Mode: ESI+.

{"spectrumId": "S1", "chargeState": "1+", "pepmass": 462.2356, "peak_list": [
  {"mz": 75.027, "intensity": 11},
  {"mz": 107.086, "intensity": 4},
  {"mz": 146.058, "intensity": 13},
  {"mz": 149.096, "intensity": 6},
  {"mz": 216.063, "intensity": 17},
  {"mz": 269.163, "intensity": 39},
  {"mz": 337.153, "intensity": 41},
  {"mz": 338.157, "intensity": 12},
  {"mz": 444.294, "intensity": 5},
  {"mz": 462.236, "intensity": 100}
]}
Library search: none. No confident formula. Low-mass fragments fit 149.096 C10H13O+, 107.086 C8H11+. Observed at 305 s.

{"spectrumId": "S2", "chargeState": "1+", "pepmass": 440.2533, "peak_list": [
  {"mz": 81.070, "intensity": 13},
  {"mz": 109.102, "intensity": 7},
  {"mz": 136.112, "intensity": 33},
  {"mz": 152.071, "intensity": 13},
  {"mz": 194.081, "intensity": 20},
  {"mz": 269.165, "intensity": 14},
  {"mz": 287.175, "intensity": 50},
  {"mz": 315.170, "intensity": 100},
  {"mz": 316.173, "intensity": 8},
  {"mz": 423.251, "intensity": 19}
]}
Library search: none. No confident formula. Low-mass fragments fit 152.071 C8H10NO2+, 136.112 C9H14N+, 109.102 C8H13+, 81.070 C6H9+. Observed at 305 s.

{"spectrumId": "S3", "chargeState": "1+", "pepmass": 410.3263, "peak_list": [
  {"mz": 81.070, "intensity": 33, "assignment": "C6H9+"},
  {"mz": 95.085, "intensity": 22, "assignment": "C7H11+"},
  {"mz": 107.086, "intensity": 35, "assignment": "C8H11+"},
  {"mz": 109.101, "intensity": 37, "assignment": "C8H13+"},
  {"mz": 135.117, "intensity": 37, "assignment": "C10H15+"},
  {"mz": 145.101, "intensity": 20, "assignment": "C11H13+"},
  {"mz": 147.117, "intensity": 35, "assignment": "C11H15+"},
  {"mz": 161.132, "intensity": 36, "assignment": "C12H17+"},
  {"mz": 173.096, "intensity": 57, "assignment": "C12H13O+"},
  {"mz": 357.279, "intensity": 100, "assignment": "C24H37O2+ (2 H2O + NH3 lost)"}
]}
Likely Hyodeoxycholic acid, CC(CCC(=O)O)C1CCC2C3CC(O)C4CC(O)CCC4(C)C3CCC12C or a close isomer (C24H40O4, [M+NH4]+). Likely class: Steroids and steroid derivatives. Observed at 307 s.
Candidates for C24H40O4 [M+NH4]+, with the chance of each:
- Hyodeoxycholic acid, CC(CCC(=O)O)C1CCC2C3CC(O)C4CC(O)CCC4(C)C3CCC12C 0.14
- 11beta,12beta-Dihydroxy-5beta-cholan-24-oic Acid, CC(CCC(=O)O)C1CCC2C3CCC4CCCCC4(C)C3C(O)C(O)C12C 0.11
- CC(CCC(=O)O)C1CCC2C3CCC4CC(O)CCC4(C)C3C(O)CC12C 0.06
- 1beta,3alpha-Dihydroxy-5beta-cholan-24-oic Acid, CC(CCC(=O)O)C1CCC2C3CCC4CC(O)CC(O)C4(C)C3CCC12C 0.04
- CC1C(O)C2C3CCC(CCCC(=O)O)C3(C)CCC2C2(C)CCC(O)CC12 0.03
- none of these 0.62

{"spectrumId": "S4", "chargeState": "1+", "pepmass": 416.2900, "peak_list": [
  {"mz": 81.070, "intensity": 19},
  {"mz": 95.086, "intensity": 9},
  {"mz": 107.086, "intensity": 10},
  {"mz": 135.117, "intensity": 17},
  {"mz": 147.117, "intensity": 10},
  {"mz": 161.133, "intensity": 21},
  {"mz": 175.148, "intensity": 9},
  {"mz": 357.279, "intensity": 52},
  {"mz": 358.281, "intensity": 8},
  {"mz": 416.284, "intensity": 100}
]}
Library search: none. Ranked ion formulas (unconfirmed): C24H38N3O3+ (score 0.22, explains 78%). Low-mass fragments fit 161.133 C12H17+, 147.117 C11H15+, 135.117 C10H15+, 107.086 C8H11+, 95.086 C7H11+, 81.070 C6H9+. Observed at 307 s.

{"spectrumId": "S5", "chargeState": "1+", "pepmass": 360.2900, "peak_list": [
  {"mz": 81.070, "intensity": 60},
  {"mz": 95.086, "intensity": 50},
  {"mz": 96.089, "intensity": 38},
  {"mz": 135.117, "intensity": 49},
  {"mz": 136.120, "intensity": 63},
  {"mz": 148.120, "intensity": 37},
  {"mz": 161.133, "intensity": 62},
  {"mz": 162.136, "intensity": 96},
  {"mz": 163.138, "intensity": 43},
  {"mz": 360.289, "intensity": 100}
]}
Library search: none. No confident formula. Low-mass fragments fit 161.133 C12H17+, 135.117 C10H15+, 95.086 C7H11+, 81.070 C6H9+. Observed at 308 s.

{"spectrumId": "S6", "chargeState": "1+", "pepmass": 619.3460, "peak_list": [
  {"mz": 148.073, "intensity": 24, "assignment": "C7H11NNaO+"},
  {"mz": 184.073, "intensity": 3},
  {"mz": 202.084, "intensity": 89, "assignment": "C10H13NNaO2+"},
  {"mz": 203.087, "intensity": 5},
  {"mz": 315.168, "intensity": 100},
  {"mz": 316.171, "intensity": 10},
  {"mz": 327.168, "intensity": 19, "assignment": "C17H24N2NaO3+"},
  {"mz": 619.347, "intensity": 3, "assignment": "precursor"}
]}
[M+Na]+ of C33H48N4O6, probably Stercobilinogen, CCC1C(=O)NC(Cc2[nH]c(Cc3[nH]c(CC4NC(=O)C(C)C4CC)c(C)c3CCC(=O)O)c(CCC(=O)O)c2C)C1C. Observed at 308 s.
Candidates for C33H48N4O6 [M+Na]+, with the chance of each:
- Stercobilinogen, CCC1C(=O)NC(Cc2[nH]c(Cc3[nH]c(CC4NC(=O)C(C)C4CC)c(C)c3CCC(=O)O)c(CCC(=O)O)c2C)C1C 0.77
- none of these 0.23

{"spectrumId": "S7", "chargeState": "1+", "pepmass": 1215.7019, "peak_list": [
  {"mz": 148.073, "intensity": 19, "assignment": "C7H11NNaO+"},
  {"mz": 184.073, "intensity": 2},
  {"mz": 202.084, "intensity": 76},
  {"mz": 203.087, "intensity": 2},
  {"mz": 315.168, "intensity": 100},
  {"mz": 316.171, "intensity": 6},
  {"mz": 327.168, "intensity": 19},
  {"mz": 619.347, "intensity": 11}
]}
Ion formula probably C66H96N8NaO12+. Likely class: Tetrapyrroles and derivatives. Observed at 311 s.
Candidates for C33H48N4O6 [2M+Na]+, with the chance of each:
- Stercobilinogen, CCC1C(=O)NC(Cc2[nH]c(Cc3[nH]c(CC4NC(=O)C(C)C4CC)c(C)c3CCC(=O)O)c(CCC(=O)O)c2C)C1C 0.30
- none of these 0.70

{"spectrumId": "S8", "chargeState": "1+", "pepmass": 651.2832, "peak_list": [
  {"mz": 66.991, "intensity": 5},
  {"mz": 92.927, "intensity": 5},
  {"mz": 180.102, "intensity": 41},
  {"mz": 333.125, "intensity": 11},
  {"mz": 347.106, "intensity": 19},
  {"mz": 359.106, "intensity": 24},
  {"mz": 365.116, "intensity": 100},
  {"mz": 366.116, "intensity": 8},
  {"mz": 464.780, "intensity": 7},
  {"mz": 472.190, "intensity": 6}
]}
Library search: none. Ranked ion formulas (unconfirmed): C40H40N2NaO5+ (score 0.56, explains 79%). Top candidate: [M+Na]+ of C40H40N2O5. Under C40H40N2NaO5+: peaks explained: 365.116 C23H18NaO3+, 333.125 C23H18NaO+, 180.102 C10H14NO2+. Observed at 311 s.

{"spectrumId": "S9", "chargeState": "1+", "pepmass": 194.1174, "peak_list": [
  {"mz": 58.066, "intensity": 21, "assignment": "C3H8N+ (C8H8O2 lost)"},
  {"mz": 71.952, "intensity": 20},
  {"mz": 111.968, "intensity": 10},
  {"mz": 112.966, "intensity": 6},
  {"mz": 112.978, "intensity": 10},
  {"mz": 129.979, "intensity": 7},
  {"mz": 130.989, "intensity": 11},
  {"mz": 135.044, "intensity": 57, "assignment": "C8H7O2+ (C3H9N lost)"},
  {"mz": 135.117, "intensity": 7, "assignment": "C10H15+ (CHNO2 lost)"},
  {"mz": 194.118, "intensity": 100, "assignment": "precursor"}
]}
C11H16NO2+; most likely C11H16NO2 as [M]+. No structure assigned. Observed at 313 s.
Candidates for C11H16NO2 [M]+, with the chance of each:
- (4-carboxyphenyl)methyl-trimethylazanium, C[N+](C)(C)Cc1ccc(C(=O)O)cc1 0.48
- (3-carboxyphenyl)methyl-trimethylazanium, C[N+](C)(C)Cc1cccc(C(=O)O)c1 0.03
- none of these 0.49

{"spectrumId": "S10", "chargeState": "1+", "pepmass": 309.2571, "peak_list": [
  {"mz": 91.912, "intensity": 6},
  {"mz": 95.086, "intensity": 10, "assignment": "C7H11+"},
  {"mz": 107.086, "intensity": 5, "assignment": "C8H11+"},
  {"mz": 145.101, "intensity": 16, "assignment": "C11H13+ (C12H20 lost)"},
  {"mz": 161.132, "intensity": 7, "assignment": "C12H17+ (C11H16 lost)"},
  {"mz": 199.148, "intensity": 18, "assignment": "C15H19+ (C8H14 lost)"},
  {"mz": 201.163, "intensity": 5, "assignment": "C15H21+ (C8H12 lost)"},
  {"mz": 213.163, "intensity": 7, "assignment": "C16H21+ (C7H12 lost)"},
  {"mz": 262.788, "intensity": 5},
  {"mz": 309.257, "intensity": 100, "assignment": "precursor"}
]}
The ion is C23H33+. This scan alone may not settle the call. Observed at 314 s.

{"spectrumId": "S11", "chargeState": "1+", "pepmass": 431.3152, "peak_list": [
  {"mz": 75.027, "intensity": 100},
  {"mz": 81.070, "intensity": 18, "assignment": "C6H9+"},
  {"mz": 92.053, "intensity": 29},
  {"mz": 95.086, "intensity": 25, "assignment": "C7H11+"},
  {"mz": 107.086, "intensity": 17, "assignment": "C8H11+"},
  {"mz": 109.101, "intensity": 19, "assignment": "C8H13+"},
  {"mz": 159.117, "intensity": 19, "assignment": "C12H15+"},
  {"mz": 161.133, "intensity": 19, "assignment": "C12H17+"},
  {"mz": 201.164, "intensity": 18, "assignment": "C15H21+"},
  {"mz": 413.305, "intensity": 35, "assignment": "C27H41O3+ (H2O lost)"}
]}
Ion formula probably C27H43O4+. Observed at 317 s.
Candidates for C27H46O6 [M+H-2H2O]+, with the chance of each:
- CC(CCC(=O)OCC(O)CO)C1CCC2C3C(O)CC4CC(O)CCC4(C)C3CCC12C (in silico) 0.06
- CC(CCC(=O)OCC(O)CO)C1CCC2C3CC(O)C4CC(O)CCC4(C)C3CCC12C (in silico) 0.04
- none of these 0.90

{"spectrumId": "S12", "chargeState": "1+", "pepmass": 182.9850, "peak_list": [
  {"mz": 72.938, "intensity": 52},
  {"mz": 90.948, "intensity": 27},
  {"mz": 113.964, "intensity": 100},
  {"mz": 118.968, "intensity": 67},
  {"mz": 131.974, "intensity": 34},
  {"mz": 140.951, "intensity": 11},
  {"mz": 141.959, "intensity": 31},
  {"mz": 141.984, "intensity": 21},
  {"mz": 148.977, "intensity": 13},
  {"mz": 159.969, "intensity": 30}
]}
Likely inorganic or metal-containing ion. Observed at 317 s.

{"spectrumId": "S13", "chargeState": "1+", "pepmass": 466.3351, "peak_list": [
  {"mz": 75.027, "intensity": 100, "assignment": "C3H7S+"},
  {"mz": 81.070, "intensity": 5, "assignment": "C6H9+"},
  {"mz": 92.053, "intensity": 27, "assignment": "C3H10NS+"},
  {"mz": 149.133, "intensity": 4, "assignment": "C11H17+"},
  {"mz": 159.117, "intensity": 5, "assignment": "C12H15+"},
  {"mz": 161.133, "intensity": 6, "assignment": "C12H17+"},
  {"mz": 339.269, "intensity": 6, "assignment": "C24H35O+ (C3H13NO2S lost)"},
  {"mz": 430.313, "intensity": 18, "assignment": "C27H44NOS+ (2 H2O lost)"},
  {"mz": 448.323, "intensity": 5, "assignment": "C27H46NO2S+ (H2O lost)"},
  {"mz": 466.335, "intensity": 4, "assignment": "precursor"}
]}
Tentatively CSCCNC(=O)CCC(C)C1CCC2C3CCC4CC(O)CCC4(C)C3CC(O)C12C or a related isomer (C27H47NO3S, [M+H]+). Likely class: Steroids and steroid derivatives. Observed at 318 s.
Candidates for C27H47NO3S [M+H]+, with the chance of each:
- CSCCNC(=O)CCC(C)C1CCC2C3CCC4CC(O)CCC4(C)C3CC(O)C12C 0.25
- CSCCNC(=O)CCC(C)C1CCC2C3C(O)CC4CC(O)CCC4(C)C3CCC12C 0.19
- none of these 0.56

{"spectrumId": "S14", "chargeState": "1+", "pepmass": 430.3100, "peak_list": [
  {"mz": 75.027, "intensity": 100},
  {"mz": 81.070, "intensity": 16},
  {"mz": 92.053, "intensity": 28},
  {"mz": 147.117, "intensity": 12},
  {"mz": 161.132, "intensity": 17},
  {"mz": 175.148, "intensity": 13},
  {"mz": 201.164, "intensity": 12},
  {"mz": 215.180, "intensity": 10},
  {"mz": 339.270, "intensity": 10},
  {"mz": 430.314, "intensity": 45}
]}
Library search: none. Ranked ion formulas (unconfirmed): C22H44N3O3S+ (score 0.09, explains 96%). Low-mass fragments fit 161.132 C12H17+, 147.117 C11H15+, 81.070 C6H9+. Observed at 318 s.

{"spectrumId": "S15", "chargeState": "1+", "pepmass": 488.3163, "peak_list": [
  {"mz": 57.906, "intensity": 5},
  {"mz": 72.101, "intensity": 6},
  {"mz": 86.097, "intensity": 8, "assignment": "C5H12N+"},
  {"mz": 86.884, "intensity": 5},
  {"mz": 91.910, "intensity": 6},
  {"mz": 93.070, "intensity": 8, "assignment": "C7H9+"},
  {"mz": 109.101, "intensity": 6, "assignment": "C8H13+"},
  {"mz": 112.149, "intensity": 5},
  {"mz": 132.102, "intensity": 8, "assignment": "C6H14NO2+"},
  {"mz": 488.315, "intensity": 100, "assignment": "precursor"}
]}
Tentatively CSCCNC(=O)CCC(C)C1CCC2C3CCC4CC(O)CCC4(C)C3CC(O)C12C or a related isomer (C27H47NO3S, [M+Na]+). Likely class: Steroids and steroid derivatives. Another ion of the same compound would help confirm this. Observed at 319 s.

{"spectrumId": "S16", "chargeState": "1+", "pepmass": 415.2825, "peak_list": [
  {"mz": 95.086, "intensity": 7, "assignment": "C7H11+"},
  {"mz": 107.085, "intensity": 7, "assignment": "C8H11+"},
  {"mz": 109.101, "intensity": 8, "assignment": "C8H13+"},
  {"mz": 121.101, "intensity": 4, "assignment": "C9H13+"},
  {"mz": 147.117, "intensity": 4, "assignment": "C11H15+"},
  {"mz": 379.262, "intensity": 7},
  {"mz": 397.270, "intensity": 32},
  {"mz": 397.311, "intensity": 6},
  {"mz": 398.273, "intensity": 7},
  {"mz": 415.281, "intensity": 100, "assignment": "precursor"}
]}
C24H40NaO4+; most likely C24H40O4 as [M+Na]+. No structure assigned. Likely class: Steroids and steroid derivatives. Observed at 319 s.
Candidates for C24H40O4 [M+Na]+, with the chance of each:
- Isodeoxycholic acid, CC(CCC(=O)O)C1CCC2C3C(O)CC4CCCCC4(C)C3CC(O)C12C 0.11
- Deoxycholic acid, CC(CCC(=O)O)C1CCC2C3CCC4CC(O)CCC4(C)C3CC(O)C12C 0.07
- 3alpha,7alpha,12alpha-Trihydroxy-5beta-cholan-24-al, CC(CCC=O)C1CCC2C3C(O)CC4CC(O)CCC4(C)C3CC(O)C12C 0.06
- CC(CCC(=O)O)C1CCC2C3CCC4CC(O)CCC4(C)C3C(O)CC12C 0.05
- Avideoxycholic acid, CC(CCC(=O)O)C1C(O)CC2C3CCC4CC(O)CCC4(C)C3CCC21C 0.05
- none of these 0.66

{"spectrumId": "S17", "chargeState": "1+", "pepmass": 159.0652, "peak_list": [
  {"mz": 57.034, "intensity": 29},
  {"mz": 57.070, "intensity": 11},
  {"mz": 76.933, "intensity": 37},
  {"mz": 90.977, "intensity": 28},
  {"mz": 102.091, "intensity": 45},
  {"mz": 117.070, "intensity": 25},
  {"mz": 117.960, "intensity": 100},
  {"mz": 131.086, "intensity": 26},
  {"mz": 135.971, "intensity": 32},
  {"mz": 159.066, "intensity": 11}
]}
Likely inorganic or metal-containing ion. This scan alone may not settle the call. Observed at 319 s.

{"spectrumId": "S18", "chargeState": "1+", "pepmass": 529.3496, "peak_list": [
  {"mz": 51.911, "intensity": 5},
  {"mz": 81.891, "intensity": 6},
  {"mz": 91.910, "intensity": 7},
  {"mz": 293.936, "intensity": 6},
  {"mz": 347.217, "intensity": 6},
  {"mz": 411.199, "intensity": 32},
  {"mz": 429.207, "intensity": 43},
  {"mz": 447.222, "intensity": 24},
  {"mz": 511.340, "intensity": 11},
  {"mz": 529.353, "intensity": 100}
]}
Ion formula probably C30H50NaO6+. This scan alone may not settle the call. Observed at 323 s.

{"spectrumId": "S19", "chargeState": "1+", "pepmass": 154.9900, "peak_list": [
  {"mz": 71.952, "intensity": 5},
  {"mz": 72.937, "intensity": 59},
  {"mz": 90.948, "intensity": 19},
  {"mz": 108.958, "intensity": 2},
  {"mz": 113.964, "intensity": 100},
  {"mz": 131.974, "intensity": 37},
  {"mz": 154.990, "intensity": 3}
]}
Likely inorganic or metal-containing ion. Observed at 325 s.

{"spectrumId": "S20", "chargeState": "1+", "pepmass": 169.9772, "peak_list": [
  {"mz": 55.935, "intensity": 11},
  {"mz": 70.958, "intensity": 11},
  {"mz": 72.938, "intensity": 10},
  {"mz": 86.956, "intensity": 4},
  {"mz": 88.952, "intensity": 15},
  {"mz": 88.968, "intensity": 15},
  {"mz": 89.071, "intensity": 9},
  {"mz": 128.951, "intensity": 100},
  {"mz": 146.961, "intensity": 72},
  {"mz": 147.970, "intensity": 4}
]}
Likely inorganic or metal-containing ion. Observed at 330 s.

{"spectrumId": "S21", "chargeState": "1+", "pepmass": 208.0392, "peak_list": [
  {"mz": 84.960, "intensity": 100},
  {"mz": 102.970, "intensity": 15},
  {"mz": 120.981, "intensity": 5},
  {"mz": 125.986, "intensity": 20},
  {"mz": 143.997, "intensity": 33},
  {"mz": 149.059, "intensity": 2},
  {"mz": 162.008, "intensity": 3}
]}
Probably not a sample metabolite as such: calcium adduct ion, CaC7H10N3O2+. Observed at 330 s.

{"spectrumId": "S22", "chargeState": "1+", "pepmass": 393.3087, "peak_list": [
  {"mz": 68.998, "intensity": 7},
  {"mz": 81.104, "intensity": 7},
  {"mz": 126.052, "intensity": 42, "assignment": "C4H9NNaO2+"},
  {"mz": 151.885, "intensity": 9},
  {"mz": 183.907, "intensity": 7},
  {"mz": 268.263, "intensity": 10, "assignment": "C17H34NO+ (C4H8NNaO2 lost)"},
  {"mz": 282.333, "intensity": 8},
  {"mz": 290.245, "intensity": 55, "assignment": "C17H33NNaO+ (C4H9NO2 lost)"},
  {"mz": 335.304, "intensity": 43, "assignment": "C19H40N2NaO+ (C2H2O2 lost)"},
  {"mz": 393.311, "intensity": 100, "assignment": "precursor"}
]}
Likely Myristamidopropyl betaine, CCCCCCCCCCCCCC(=O)NCCC[N+](C)(C)CC(=O)[O-] or a close isomer (C21H42N2O3, [M+Na]+). Likely class: Carboxylic acids and derivatives. Observed at 332 s.
Candidates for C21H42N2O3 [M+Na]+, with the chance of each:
- Myristamidopropyl betaine, CCCCCCCCCCCCCC(=O)NCCC[N+](C)(C)CC(=O)[O-] 0.72
- none of these 0.28

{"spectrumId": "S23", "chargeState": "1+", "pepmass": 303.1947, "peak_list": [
  {"mz": 121.101, "intensity": 11, "assignment": "C9H13+ (C10H14O3 lost)"},
  {"mz": 137.097, "intensity": 23, "assignment": "C9H13O+ (C10H14O2 lost)"},
  {"mz": 147.118, "intensity": 6, "assignment": "C11H15+ (C8H12O3 lost)"},
  {"mz": 149.097, "intensity": 6, "assignment": "C10H13O+ (C9H14O2 lost)"},
  {"mz": 163.076, "intensity": 7, "assignment": "C10H11O2+ (C9H16O lost)"},
  {"mz": 163.111, "intensity": 6, "assignment": "C11H15O+ (C8H12O2 lost)"},
  {"mz": 180.103, "intensity": 9},
  {"mz": 257.190, "intensity": 28, "assignment": "C18H25O+ (CH2O2 lost)"},
  {"mz": 273.736, "intensity": 7},
  {"mz": 303.196, "intensity": 100, "assignment": "precursor"}
]}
Tentatively Allethrin, C=CCC1=C(C)C(OC(=O)C2C(C=C(C)C)C2(C)C)CC1=O or a related isomer (C19H26O3, [M+H]+). Observed at 333 s.
Candidates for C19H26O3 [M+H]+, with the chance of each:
- Allethrin, C=CCC1=C(C)C(OC(=O)C2C(C=C(C)C)C2(C)C)CC1=O 0.44
- CC1(C(=O)O)CCCC2(C)C3=CCC4CC3(CCC12)CC4=O 0.20
- CC12CCCC3(COC1=O)C1CCC4CC1(CCC23)CC4=O 0.11
- COc1cc2c(cc1C)CCC1C(C)(C(=O)O)CCCC21C 0.03
- none of these 0.22

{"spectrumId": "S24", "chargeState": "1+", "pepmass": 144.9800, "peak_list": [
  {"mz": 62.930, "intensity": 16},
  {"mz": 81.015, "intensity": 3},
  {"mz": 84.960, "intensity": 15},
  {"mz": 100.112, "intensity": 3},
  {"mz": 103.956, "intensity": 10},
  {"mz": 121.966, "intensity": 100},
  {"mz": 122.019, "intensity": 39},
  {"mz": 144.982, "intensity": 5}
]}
Likely inorganic or metal-containing ion. Observed at 336 s.

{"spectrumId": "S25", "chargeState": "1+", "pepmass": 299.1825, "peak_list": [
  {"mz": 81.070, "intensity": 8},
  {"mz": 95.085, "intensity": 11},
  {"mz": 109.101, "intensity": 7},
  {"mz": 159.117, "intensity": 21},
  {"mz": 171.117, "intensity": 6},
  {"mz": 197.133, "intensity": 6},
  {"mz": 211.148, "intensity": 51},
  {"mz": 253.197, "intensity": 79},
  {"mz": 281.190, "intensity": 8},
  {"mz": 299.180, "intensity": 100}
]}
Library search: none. No confident formula. Low-mass fragments fit 171.117 C13H15+, 159.117 C12H15+, 109.101 C8H13+, 95.085 C7H11+, 81.070 C6H9+. Observed at 341 s.

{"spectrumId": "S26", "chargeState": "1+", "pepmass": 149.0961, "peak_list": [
  {"mz": 82.005, "intensity": 6},
  {"mz": 93.070, "intensity": 15, "assignment": "C7H9+ (C3H4O lost)"},
  {"mz": 107.086, "intensity": 11, "assignment": "C8H11+ (C2H2O lost)"},
  {"mz": 121.028, "intensity": 11},
  {"mz": 121.101, "intensity": 12, "assignment": "C9H13+ (CO lost)"},
  {"mz": 149.096, "intensity": 100, "assignment": "precursor"}
]}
C10H13O+; most likely C10H12O as [M+H]+. No structure assigned. Observed at 341 s.
Candidates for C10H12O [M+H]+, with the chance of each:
- 8-methylbicyclo[4.2.1]nona-2,4-dien-7-one, CC1C(=O)C2C=CC=CC1C2 0.24
- 6a-methyl-1-methylidene-5,6-dihydro-4H-pentalen-2-one, C=C1C(=O)C=C2CCCC12C 0.06
- 4,6-bis(ethenyl)bicyclo[3.1.0]hexan-2-one, C=CC1CC(=O)C2C(C=C)C12 0.05
- none of these 0.65

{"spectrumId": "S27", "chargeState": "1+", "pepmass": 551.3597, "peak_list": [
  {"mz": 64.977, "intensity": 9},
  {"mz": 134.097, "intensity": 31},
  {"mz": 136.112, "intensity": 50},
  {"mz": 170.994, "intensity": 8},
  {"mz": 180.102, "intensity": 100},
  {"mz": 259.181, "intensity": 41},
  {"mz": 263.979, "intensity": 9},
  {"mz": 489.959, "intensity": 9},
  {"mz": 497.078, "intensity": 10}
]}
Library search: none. No confident formula. Low-mass fragments fit 136.112 C9H14N+, 134.097 C9H12N+. Observed at 342 s.

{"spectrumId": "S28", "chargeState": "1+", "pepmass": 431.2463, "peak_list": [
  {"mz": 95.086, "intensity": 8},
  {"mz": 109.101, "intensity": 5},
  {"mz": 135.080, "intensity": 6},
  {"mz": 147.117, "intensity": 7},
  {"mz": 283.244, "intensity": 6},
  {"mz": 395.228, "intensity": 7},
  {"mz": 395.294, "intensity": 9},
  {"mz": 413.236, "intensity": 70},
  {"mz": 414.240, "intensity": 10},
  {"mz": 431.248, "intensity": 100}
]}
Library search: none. No confident formula. Mass differences fit H2O to 413.236. Low-mass fragments fit 147.117 C11H15+, 135.080 C9H11O+, 109.101 C8H13+, 95.086 C7H11+. Observed at 344 s.

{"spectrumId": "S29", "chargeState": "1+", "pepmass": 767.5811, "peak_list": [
  {"mz": 149.133, "intensity": 7, "assignment": "C11H17+"},
  {"mz": 161.132, "intensity": 7, "assignment": "C12H17+"},
  {"mz": 175.148, "intensity": 6, "assignment": "C13H19+"},
  {"mz": 195.138, "intensity": 6, "assignment": "C12H19O2+"},
  {"mz": 215.180, "intensity": 7, "assignment": "C16H23+"},
  {"mz": 243.211, "intensity": 6, "assignment": "C18H27+"},
  {"mz": 247.168, "intensity": 6, "assignment": "C16H23O2+"},
  {"mz": 339.268, "intensity": 14, "assignment": "C24H35O+"},
  {"mz": 357.279, "intensity": 100, "assignment": "C24H37O2+"},
  {"mz": 358.284, "intensity": 12}
]}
Tentatively CC(CCC(=O)OC1CCC2(C)C(CCC3C2CC(O)C2(C)C(C(C)CCC(=O)O)CCC32)C1)C1CCC2C3CCC4CC(O)CCC4(C)C3CC(O)C12C or a related isomer (C48H78O7, [M+H]+). Likely class: Steroids and steroid derivatives. Observed at 347 s.

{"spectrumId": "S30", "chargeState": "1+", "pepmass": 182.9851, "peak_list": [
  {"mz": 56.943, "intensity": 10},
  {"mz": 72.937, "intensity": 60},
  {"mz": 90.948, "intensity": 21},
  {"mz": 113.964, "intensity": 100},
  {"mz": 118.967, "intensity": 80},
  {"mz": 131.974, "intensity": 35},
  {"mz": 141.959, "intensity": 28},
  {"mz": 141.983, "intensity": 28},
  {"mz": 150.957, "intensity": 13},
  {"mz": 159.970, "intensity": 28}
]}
Likely inorganic or metal-containing ion. Observed at 348 s.

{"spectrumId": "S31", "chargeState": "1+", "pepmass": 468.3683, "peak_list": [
  {"mz": 109.101, "intensity": 6, "assignment": "C8H13+"},
  {"mz": 119.086, "intensity": 7, "assignment": "C9H11+"},
  {"mz": 147.118, "intensity": 7, "assignment": "C11H15+"},
  {"mz": 203.141, "intensity": 6},
  {"mz": 397.310, "intensity": 100, "assignment": "C27H41O2+ (H9NO3 lost)"},
  {"mz": 398.315, "intensity": 21},
  {"mz": 398.837, "intensity": 6},
  {"mz": 415.322, "intensity": 48, "assignment": "C27H43O3+ (2 H2O + NH3 lost)"},
  {"mz": 416.328, "intensity": 8},
  {"mz": 454.520, "intensity": 7}
]}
Likely trihydroxycholestanoic acid, CC(CCCC(C)C1CCC2C3C(O)CC4CC(O)CCC4(C)C3CC(O)C12C)C(=O)O or a close isomer (C27H46O5, [M+NH4]+). Observed at 349 s.
Candidates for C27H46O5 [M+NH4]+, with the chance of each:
- trihydroxycholestanoic acid, CC(CCCC(C)C1CCC2C3C(O)CC4CC(O)CCC4(C)C3CC(O)C12C)C(=O)O 0.43
- CCC1C(O)C2C(CC(O)C3(C)C(C(C)CC(C)C(=O)O)CCC23)C2(C)CCC(O)CC12 0.09
- 3alpha,7alpha,24-trihydroxy-5beta-cholestan-26-oic acid, CC(CCC(O)C(C)C(=O)O)C1CCC2C3C(O)CC4CC(O)CCC4(C)C3CCC12C 0.06
- 1beta,3alpha,7alpha-trihydroxy-5beta-cholestan-26-oic acid, CC(CCCC(C)C1CCC2C3C(O)CC4CC(O)CC(O)C4(C)C3CCC12C)C(=O)O 0.05
- CCCC1C(O)C2C(CC(O)C3(C)C(C(C)CCC(=O)O)CCC23)C2(C)CCC(O)CC12 0.05
- none of these 0.32

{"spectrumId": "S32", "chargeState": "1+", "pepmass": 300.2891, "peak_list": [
  {"mz": 57.070, "intensity": 8, "assignment": "C4H9+"},
  {"mz": 58.066, "intensity": 9, "assignment": "C3H8N+"},
  {"mz": 86.060, "intensity": 8, "assignment": "C4H8NO+"},
  {"mz": 100.076, "intensity": 12, "assignment": "C5H10NO+"},
  {"mz": 104.071, "intensity": 11, "assignment": "C4H10NO2+ (C14H28 lost)"},
  {"mz": 123.117, "intensity": 6, "assignment": "C9H15+ (C9H23NO2 lost)"},
  {"mz": 182.877, "intensity": 6},
  {"mz": 282.279, "intensity": 100, "assignment": "C18H36NO+ (H2O lost)"},
  {"mz": 283.283, "intensity": 6},
  {"mz": 300.290, "intensity": 97, "assignment": "precursor"}
]}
Tentatively the lipid SPB 18:1;O2 (C18H37NO2, [M+H]+). Observed at 350 s.

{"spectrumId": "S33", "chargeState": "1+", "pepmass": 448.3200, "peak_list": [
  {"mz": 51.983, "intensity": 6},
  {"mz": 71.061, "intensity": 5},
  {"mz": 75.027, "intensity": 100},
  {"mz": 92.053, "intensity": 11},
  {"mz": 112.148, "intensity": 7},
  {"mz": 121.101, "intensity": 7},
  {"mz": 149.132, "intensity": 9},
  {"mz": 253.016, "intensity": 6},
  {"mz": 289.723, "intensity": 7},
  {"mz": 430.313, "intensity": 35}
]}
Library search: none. No confident formula. Low-mass fragments fit 149.132 C11H17+, 121.101 C9H13+, 71.061 C3H7N2+. Observed at 350 s.

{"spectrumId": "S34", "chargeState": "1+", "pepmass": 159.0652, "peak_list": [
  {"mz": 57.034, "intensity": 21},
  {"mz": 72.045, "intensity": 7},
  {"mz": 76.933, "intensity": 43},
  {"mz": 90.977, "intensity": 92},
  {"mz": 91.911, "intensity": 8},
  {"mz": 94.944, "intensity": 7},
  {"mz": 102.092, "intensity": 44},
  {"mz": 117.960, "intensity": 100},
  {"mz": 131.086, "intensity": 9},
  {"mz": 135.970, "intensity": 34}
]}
Likely inorganic or metal-containing ion. Observed at 350 s.

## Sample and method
Sample origin: Rattus norvegicus
Mass spectrometer: Q Exactive
Preparation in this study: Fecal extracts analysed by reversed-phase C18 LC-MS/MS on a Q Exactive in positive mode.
This injection: material: feces; treatment: prebiotic diet; setting: normal light-dark cycle
Project: ONR Primary - Rat - fecal
